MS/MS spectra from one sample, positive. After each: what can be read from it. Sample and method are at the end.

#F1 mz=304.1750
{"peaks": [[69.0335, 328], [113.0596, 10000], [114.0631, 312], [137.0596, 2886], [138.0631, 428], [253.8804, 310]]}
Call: [M+NH4]+ of C14H22O6, probably C=C(C)C(=O)OCCOCCOCCOC(=O)C(=C)C. Class: Carboxylic acids and derivatives. tR 1.0 min.
Peak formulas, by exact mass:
137.0596: C8H9O2+
113.0596: C6H9O2+ (piece *CCOC(=O)C(=C)C)
Candidates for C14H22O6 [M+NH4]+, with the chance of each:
C=C(C)C(=O)OCCOCCOCCOC(=O)C(=C)C: 0.76
something else: 0.24

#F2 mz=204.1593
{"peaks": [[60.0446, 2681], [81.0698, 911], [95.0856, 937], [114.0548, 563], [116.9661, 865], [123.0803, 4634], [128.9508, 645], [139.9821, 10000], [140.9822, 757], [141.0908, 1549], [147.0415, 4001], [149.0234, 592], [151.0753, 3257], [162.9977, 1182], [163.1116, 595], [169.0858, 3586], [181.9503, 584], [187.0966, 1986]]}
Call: Best ion formula, uncertain: C10H22NO3+. A better scan would help confirm this. Some main peaks are unassigned, so the spectrum may be mixed. tR 1.0 min.

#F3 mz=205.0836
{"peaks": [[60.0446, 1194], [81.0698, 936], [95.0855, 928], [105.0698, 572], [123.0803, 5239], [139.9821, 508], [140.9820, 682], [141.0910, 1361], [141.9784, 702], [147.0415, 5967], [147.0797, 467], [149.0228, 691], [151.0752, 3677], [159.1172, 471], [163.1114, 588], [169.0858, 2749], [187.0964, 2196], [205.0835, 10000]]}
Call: Best ion formula, uncertain: C10H14NaO3+. tR 1.1 min.
Peak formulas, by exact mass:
205.0835: C10H14NaO3+ (precursor)
169.0858: C9H13O3+ (loss of CHNa)
151.0752: C9H11O2+ (loss of CH3NaO)
147.0797: C10H11O+ (loss of H3NaO2)
147.0415: C7H8NaO2+ (loss of C3H6O)
141.0910: C8H13O2+ (loss of C2HNaO)
105.0698: C8H9+
95.0855: C7H11+
81.0698: C6H9+

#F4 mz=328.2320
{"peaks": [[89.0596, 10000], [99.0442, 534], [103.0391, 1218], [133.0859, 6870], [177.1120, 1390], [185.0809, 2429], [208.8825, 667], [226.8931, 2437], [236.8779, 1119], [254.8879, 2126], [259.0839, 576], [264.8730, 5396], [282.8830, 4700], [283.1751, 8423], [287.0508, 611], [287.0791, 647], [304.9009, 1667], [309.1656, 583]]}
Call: Best ion formula, uncertain: C14H34NO7+. tR 1.1 min.
Peak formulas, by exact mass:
283.1751: C12H27O7+ (loss of C2H7N)
177.1120: C8H17O4+
133.0859: C6H13O3+
103.0391: C4H7O3+
99.0442: C5H7O2+
89.0596: C4H9O2+
Candidates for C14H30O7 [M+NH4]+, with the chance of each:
CCOCCOCCOCCOCCOCCOCCO: 0.28
CCC(O)COCCOCCOCCOCCOCCO: 0.07
something else: 0.65

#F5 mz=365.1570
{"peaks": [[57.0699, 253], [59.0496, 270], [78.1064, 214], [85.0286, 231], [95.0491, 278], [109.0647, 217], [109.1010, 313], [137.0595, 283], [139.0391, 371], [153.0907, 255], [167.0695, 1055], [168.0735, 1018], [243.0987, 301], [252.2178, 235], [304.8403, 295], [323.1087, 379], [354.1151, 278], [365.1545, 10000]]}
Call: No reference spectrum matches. No formula scored well. By mass alone: 139.0391 C7H7O3+, 109.1010 C8H13+, 109.0647 C7H9O+, 95.0491 C6H7O+, 85.0286 C4H5O2+, 57.0699 C4H9+. tR 1.1 min.

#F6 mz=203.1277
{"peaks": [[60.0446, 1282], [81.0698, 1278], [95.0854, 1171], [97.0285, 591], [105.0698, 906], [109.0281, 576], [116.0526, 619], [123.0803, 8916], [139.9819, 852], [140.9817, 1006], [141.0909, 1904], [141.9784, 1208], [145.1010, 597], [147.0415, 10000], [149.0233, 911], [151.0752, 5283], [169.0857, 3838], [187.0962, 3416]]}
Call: Ion C10H19O4+, likely [M+H]+ of C10H18O4; structure open. tR 1.1 min.
Peak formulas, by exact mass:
187.0962: C9H15O4+ (loss of CH4)
169.0857: C9H13O3+ (loss of CH6O)
151.0752: C9H11O2+ (loss of CH8O2)
141.0909: C8H13O2+ (loss of C2H6O2)
109.0281: C6H5O2+ (loss of C4H14O2)
105.0698: C8H9+ (loss of C2H10O4)
97.0285: C5H5O2+
95.0854: C7H11+
81.0698: C6H9+

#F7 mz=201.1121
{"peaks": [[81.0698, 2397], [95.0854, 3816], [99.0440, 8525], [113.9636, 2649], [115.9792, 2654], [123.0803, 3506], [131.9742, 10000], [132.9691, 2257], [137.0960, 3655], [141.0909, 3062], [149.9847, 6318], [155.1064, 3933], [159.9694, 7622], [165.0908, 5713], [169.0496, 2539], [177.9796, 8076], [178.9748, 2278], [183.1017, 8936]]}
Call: Best ion formula, uncertain: C10H17O4+. tR 1.2 min.
Peak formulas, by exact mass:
183.1017: C10H15O3+ (loss of H2O)
165.0908: C10H13O2+ (loss of 2 H2O)
155.1064: C9H15O2+ (loss of CH2O2)
141.0909: C8H13O2+ (loss of C2H4O2)
137.0960: C9H13O+ (loss of CH2O2 + H2O)
99.0440: C5H7O2+
95.0854: C7H11+
81.0698: C6H9+

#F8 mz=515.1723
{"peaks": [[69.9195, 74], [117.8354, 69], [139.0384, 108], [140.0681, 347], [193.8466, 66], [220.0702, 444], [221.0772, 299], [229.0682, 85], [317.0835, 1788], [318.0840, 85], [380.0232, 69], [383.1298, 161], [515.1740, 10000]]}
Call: Best ion formula, uncertain: C21H32NaO13+. A better scan would help confirm this. tR 1.2 min.
Peak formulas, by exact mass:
515.1740: C21H32NaO13+ (precursor)
383.1298: C16H24NaO9+
317.0835: C11H18NaO9+
229.0682: C8H14NaO6+
220.0702: C10H13NaO4+•
139.0384: C7H7O3+

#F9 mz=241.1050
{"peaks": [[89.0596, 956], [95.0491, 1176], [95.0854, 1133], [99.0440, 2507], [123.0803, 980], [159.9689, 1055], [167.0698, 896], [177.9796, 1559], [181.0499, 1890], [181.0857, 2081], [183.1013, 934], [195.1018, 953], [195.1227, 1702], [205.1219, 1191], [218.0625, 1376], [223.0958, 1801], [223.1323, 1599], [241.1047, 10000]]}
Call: Best ion formula, uncertain: C10H18NaO5+. tR 1.2 min.
Peak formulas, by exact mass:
241.1047: C10H18NaO5+ (precursor)
183.1013: C10H15O3+ (loss of H3NaO2)
181.0857: C10H13O3+ (loss of H5NaO2)
167.0698: C9H11O3+ (loss of CH7NaO2)
99.0440: C5H7O2+
95.0854: C7H11+
95.0491: C6H7O+
89.0596: C4H9O2+

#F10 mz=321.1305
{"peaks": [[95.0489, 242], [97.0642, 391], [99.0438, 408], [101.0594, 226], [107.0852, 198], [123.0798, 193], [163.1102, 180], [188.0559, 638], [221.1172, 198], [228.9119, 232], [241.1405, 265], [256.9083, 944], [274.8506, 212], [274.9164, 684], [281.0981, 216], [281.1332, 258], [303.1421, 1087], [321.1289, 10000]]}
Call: Best ion formula, uncertain: C15H22NaO6+. tR 1.2 min.

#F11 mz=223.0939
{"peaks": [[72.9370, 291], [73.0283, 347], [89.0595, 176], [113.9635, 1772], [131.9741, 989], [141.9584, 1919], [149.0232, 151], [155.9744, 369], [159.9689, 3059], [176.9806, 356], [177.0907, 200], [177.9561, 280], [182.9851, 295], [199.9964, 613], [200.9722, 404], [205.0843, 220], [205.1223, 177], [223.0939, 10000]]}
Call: Best ion formula, uncertain: C10H16NaO4+. Another ion of the same compound would help confirm this. tR 1.2 min.

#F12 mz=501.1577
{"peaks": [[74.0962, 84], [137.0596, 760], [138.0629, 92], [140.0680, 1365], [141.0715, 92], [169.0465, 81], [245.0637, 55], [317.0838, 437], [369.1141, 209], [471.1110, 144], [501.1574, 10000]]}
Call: Composition C20H30NaO13+; not identified further. tR 1.2 min.

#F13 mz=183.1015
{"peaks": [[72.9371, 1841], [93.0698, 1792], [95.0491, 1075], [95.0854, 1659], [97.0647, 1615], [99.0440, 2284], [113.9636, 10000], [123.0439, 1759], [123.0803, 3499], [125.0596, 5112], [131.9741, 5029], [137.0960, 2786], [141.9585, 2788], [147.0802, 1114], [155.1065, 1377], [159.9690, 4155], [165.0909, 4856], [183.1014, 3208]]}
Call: Ion C10H15O3+, likely [M+H]+ of C10H14O3; structure open. tR 1.2 min.
Peak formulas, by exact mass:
183.1014: C10H15O3+ (precursor)
165.0909: C10H13O2+ (loss of H2O)
155.1065: C9H15O2+ (loss of CO)
147.0802: C10H11O+ (loss of 2 H2O)
137.0960: C9H13O+ (loss of CH2O2)
125.0596: C7H9O2+ (loss of C3H6O)
123.0439: C7H7O2+ (loss of C3H8O)
99.0440: C5H7O2+ (loss of C5H8O)
97.0647: C6H9O+ (loss of C4H6O2)
95.0854: C7H11+ (loss of C3H4O3)
95.0491: C6H7O+ (loss of C4H8O2)
93.0698: C7H9+ (loss of C3H6O3)

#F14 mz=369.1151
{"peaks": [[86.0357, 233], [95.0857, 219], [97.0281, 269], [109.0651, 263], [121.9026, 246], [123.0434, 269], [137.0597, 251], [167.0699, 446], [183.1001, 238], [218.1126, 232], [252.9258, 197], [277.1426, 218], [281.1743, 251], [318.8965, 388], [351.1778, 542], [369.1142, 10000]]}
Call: Best ion formula, uncertain: C15H22NaO9+. A better scan would help confirm this. tR 1.2 min.

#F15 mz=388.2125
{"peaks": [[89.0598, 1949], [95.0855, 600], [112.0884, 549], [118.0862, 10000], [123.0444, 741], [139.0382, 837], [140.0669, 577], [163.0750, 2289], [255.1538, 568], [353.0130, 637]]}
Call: [M+H]+ of C22H29NO5; best candidate, uncertain: CCOC(=O)c1cc(C(C)(C)C)oc1CNC(=O)c1c(C)oc2c1CCCC2. A better scan would help confirm this. tR 1.3 min.
Peak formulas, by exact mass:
163.0750: C10H11O2+
139.0382: C7H7O3+
123.0444: C7H7O2+
118.0862: C5H12NO2+
95.0855: C7H11+
Candidates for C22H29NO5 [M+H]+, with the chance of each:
CCOC(=O)c1cc(C(C)(C)C)oc1CNC(=O)c1c(C)oc2c1CCCC2: 0.60
something else: 0.40

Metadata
Source given for the study: built environment
Acquired on: Q Exactive
Extract: 50% ethanol
Method: C18 positive ESI Q Exactive Plus
Study: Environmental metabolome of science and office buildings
